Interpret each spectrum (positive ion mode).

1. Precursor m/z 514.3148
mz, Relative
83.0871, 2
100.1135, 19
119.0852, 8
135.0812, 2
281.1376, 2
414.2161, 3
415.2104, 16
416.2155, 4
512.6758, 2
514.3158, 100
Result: Low-mass fragments fit 135.0812 C9H11O+, 119.0852 C9H11+. Eluted at 37 s.

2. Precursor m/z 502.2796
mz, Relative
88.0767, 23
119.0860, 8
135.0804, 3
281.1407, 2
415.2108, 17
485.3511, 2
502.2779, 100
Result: Low-mass fragments fit 119.0860 C9H11+, 88.0767 C4H10NO+. Ranked ion formulas (unconfirmed): C28H40NO7+ (71% of fragment height). Eluted at 39 s.

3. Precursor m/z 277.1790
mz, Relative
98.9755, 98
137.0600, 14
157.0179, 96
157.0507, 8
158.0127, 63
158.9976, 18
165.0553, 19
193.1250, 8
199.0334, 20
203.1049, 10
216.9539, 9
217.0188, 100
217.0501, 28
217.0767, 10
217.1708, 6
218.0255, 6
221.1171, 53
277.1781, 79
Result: Ion formula probably C17H25O3+. This scan alone may not settle the call. Much of the strong signal is not assigned to this ion. Eluted at 54 s.

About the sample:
Source: Homo sapiens
Strain: Huh-7
Material: cultured liver cells
Method: positive mode QTOF
Dataset: Metabolomics Workbench ST000665 - GNPS - Nonalcoholic fatty liver disease (NAFLD) Studies
